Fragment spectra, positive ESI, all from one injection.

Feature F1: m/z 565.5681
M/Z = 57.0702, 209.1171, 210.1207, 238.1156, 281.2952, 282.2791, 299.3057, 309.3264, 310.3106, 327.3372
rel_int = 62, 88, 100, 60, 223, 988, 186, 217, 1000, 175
ann = C4H9+, -, -, -, C18H37N2+, C18H36NO+, C18H39N2O+, C20H41N2+, C20H40NO+, C20H43N2O+
Which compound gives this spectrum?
[M+H]+ of C36H72N2O2; probably N-[2-(hexadecanoylamino)ethyl]octadecanamide, CCCCCCCCCCCCCCCCCC(=O)NCCNC(=O)CCCCCCCCCCCCCCC or a near isomer. Observed at 675 s.
Candidates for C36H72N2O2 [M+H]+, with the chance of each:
  N-[2-(hexadecanoylamino)ethyl]octadecanamide, CCCCCCCCCCCCCCCCCC(=O)NCCNC(=O)CCCCCCCCCCCCCCC: 72%
  not listed: 28%

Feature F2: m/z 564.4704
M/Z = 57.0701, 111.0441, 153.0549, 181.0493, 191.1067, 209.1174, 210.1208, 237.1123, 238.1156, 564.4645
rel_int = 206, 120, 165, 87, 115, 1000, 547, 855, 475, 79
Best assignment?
Composition C35H63O5+; not identified further. What was isolated is the M+1 isotope of that ion. Observed at 675 s.

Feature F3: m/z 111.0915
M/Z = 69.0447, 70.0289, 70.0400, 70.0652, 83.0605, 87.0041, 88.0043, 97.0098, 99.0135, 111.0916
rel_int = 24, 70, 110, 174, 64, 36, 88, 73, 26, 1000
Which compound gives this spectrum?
Best ion formula, uncertain: C6H11N2+. Observed at 679 s.

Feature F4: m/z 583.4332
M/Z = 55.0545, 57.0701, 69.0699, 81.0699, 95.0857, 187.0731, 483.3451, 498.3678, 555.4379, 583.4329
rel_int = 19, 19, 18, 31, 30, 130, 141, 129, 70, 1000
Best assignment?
Tentative formulas, best first: C30H64O8P+ (88% of fragment height). Precursor loses CO to 555.4379. By mass alone: 95.0857 C7H11+, 81.0699 C6H9+, 69.0699 C5H9+, 57.0701 C4H9+, 55.0545 C4H7+. Observed at 681 s.

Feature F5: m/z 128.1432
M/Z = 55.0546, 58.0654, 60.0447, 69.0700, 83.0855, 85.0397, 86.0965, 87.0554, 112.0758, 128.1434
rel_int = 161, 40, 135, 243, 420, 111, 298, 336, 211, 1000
ann = C4H7+ (loss of C4H11N), C3H8N+ (loss of C5H10), -, C5H9+ (loss of C3H9N), C6H11+ (loss of C2H7N), -, C5H12N+ (loss of C3H6), -, -, C8H18N+ precursor
Which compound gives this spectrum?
Ion C8H18N+, likely [M+H]+ of C8H17N; structure open. Observed at 682 s.

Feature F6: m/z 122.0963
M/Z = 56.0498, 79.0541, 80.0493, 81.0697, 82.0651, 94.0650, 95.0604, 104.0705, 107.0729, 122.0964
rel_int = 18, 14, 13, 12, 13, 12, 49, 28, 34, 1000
ann = C3H6N+ (loss of C5H6), C6H7+ (loss of C2H5N), C5H6N+ (loss of C3H6), C6H9+ (loss of C2H3N), C5H8N+ (loss of C3H4), C6H8N+ (loss of C2H4), -, -, C7H9N+•, C8H12N+ precursor
Best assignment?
Ion C8H12N+, likely [M+H]+ of C8H11N; structure open. Observed at 685 s.
Candidates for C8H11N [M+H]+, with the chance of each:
  2,4,6-Trimethylpyridine, Cc1cc(C)nc(C)c1: 19%
  5-Ethyl-2-methylpyridine, CCc1ccc(C)nc1: 4%
  not listed: 77%

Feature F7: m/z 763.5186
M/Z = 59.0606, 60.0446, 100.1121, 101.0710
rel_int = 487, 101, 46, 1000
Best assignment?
By mass alone: 101.0710 C4H9N2O+, 60.0446 C2H6NO+, 59.0606 C2H7N2+. Observed at 689 s.

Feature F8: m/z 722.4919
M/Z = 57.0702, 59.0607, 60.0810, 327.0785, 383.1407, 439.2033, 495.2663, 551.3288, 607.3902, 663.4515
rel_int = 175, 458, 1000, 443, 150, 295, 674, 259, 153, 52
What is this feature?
By mass alone: 60.0810 C3H10N+, 59.0607 C2H7N2+, 57.0702 C4H9+. Observed at 690 s.

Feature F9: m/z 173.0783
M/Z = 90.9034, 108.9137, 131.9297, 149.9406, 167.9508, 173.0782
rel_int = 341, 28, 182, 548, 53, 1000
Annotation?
Best ion formula, uncertain: C6H14NaO4+. Observed at 700 s.

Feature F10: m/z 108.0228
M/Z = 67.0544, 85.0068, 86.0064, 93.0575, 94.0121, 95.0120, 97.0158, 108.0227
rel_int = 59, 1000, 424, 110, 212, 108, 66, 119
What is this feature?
Unassigned. Observed at 701 s.

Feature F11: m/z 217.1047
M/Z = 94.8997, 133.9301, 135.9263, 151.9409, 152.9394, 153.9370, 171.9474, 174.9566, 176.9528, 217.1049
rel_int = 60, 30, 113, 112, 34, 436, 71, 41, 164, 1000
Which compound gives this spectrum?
Likely inorganic or metal-containing ion. Observed at 701 s.

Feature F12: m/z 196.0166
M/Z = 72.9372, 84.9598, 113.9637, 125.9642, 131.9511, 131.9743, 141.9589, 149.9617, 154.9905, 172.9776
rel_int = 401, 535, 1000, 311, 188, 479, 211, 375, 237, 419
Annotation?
Likely inorganic or metal-containing ion. Observed at 703 s.

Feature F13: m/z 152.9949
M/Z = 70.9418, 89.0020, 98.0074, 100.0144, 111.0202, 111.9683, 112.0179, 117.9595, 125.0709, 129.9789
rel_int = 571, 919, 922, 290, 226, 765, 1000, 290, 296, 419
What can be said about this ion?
Likely inorganic or metal-containing ion. This scan alone may not settle the call. Observed at 706 s.

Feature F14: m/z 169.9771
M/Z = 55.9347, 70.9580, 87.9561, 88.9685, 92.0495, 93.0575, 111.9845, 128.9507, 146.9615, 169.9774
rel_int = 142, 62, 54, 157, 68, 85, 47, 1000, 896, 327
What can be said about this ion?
Likely inorganic or metal-containing ion. Observed at 706 s.

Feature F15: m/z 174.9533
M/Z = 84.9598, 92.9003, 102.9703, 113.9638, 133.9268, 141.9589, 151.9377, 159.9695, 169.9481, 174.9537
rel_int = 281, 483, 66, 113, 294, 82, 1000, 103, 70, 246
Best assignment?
Likely inorganic or metal-containing ion. Observed at 707 s.

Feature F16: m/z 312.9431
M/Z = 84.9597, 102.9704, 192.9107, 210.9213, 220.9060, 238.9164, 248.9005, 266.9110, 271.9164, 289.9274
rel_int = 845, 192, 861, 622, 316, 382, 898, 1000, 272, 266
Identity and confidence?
Likely inorganic or metal-containing ion. Observed at 708 s.

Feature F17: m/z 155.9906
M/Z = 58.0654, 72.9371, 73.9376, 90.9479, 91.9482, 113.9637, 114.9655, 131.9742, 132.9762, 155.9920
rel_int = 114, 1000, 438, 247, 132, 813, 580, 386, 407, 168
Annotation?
Likely inorganic or metal-containing ion. Observed at 708 s.

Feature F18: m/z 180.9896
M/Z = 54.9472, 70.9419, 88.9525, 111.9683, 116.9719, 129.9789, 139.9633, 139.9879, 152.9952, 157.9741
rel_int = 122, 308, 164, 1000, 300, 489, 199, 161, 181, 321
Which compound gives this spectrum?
Likely inorganic or metal-containing ion. Observed at 709 s.

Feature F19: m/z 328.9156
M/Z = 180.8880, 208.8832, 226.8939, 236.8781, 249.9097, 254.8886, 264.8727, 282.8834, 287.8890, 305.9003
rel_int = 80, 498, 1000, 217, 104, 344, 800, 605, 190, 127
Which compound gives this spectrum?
Likely inorganic or metal-containing ion. Observed at 711 s.

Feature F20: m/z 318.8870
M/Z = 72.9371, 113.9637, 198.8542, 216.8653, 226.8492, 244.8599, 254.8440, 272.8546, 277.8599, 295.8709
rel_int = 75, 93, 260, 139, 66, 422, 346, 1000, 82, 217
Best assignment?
Likely inorganic or metal-containing ion. Observed at 711 s.

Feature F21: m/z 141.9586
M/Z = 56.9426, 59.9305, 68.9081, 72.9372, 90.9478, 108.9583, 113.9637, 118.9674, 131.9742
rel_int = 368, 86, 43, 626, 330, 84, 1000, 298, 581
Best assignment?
Likely inorganic or metal-containing ion. Observed at 713 s.

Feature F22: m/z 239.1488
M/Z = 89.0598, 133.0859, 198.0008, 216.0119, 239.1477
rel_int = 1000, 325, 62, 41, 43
ann = C4H9O2+, C6H13O3+, -, -, C10H23O6+ precursor
Best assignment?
Likely pentaethylene glycol, OCCOCCOCCOCCOCCO (C10H22O6, [M+H]+). Likely class: Organooxygen compounds. Observed at 714 s.
Candidates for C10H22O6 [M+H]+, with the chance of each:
  pentaethylene glycol, OCCOCCOCCOCCOCCO: 89%
  not listed: 11%

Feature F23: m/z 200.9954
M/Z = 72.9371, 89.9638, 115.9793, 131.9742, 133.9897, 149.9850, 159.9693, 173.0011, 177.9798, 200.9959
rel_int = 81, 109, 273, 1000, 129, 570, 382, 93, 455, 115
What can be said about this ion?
Likely inorganic or metal-containing ion. Observed at 719 s.

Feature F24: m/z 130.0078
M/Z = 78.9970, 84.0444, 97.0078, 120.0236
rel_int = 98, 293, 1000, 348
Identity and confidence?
Reads as aluminium adduct ion (AlC3H5NO3+). Observed at 720 s.

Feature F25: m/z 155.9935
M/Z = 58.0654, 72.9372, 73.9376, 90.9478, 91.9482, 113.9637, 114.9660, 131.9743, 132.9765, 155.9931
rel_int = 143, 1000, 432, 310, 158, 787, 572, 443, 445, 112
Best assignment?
Likely inorganic or metal-containing ion. Observed at 721 s.

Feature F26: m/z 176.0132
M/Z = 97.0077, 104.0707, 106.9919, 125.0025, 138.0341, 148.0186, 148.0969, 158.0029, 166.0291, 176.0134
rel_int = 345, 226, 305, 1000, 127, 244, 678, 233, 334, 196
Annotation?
Precursor loses H2O to 158.0029, CO to 148.0186. Observed at 726 s.

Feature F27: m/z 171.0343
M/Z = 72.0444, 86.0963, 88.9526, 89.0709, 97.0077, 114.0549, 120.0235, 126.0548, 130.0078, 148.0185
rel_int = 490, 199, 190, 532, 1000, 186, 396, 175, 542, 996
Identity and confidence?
Not annotated. Observed at 740 s.

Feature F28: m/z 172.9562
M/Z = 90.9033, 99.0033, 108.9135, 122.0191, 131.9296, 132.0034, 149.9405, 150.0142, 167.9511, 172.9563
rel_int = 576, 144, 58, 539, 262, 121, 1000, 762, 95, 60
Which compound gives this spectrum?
Reads as iron adduct ion (FeC4H6N2Cl+). This scan alone may not settle the call. Observed at 742 s.

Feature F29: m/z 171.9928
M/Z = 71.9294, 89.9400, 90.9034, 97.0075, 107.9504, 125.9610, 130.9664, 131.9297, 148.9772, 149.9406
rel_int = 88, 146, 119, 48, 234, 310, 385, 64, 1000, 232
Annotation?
Likely inorganic or metal-containing ion. Observed at 746 s.

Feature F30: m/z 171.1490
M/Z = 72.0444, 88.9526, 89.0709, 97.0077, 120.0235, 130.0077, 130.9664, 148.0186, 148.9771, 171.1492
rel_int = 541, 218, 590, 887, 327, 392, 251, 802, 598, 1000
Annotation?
Best ion formula, uncertain: C9H19N2O+. Much of the strong signal is not assigned to this ion. Observed at 764 s.

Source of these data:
Source given for the study: community of bacterial strains
Mass spectrometer: Q Exactive Plus
Preparation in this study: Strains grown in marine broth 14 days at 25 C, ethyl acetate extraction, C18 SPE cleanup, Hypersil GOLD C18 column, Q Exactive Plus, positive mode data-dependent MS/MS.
Method: Q Exactive Plus, C18, positive mode
Medium: marine broth
Extract: ethyl acetate
Setting: sponge outer cup
Material: bacterial culture ethyl acetate extract
Title: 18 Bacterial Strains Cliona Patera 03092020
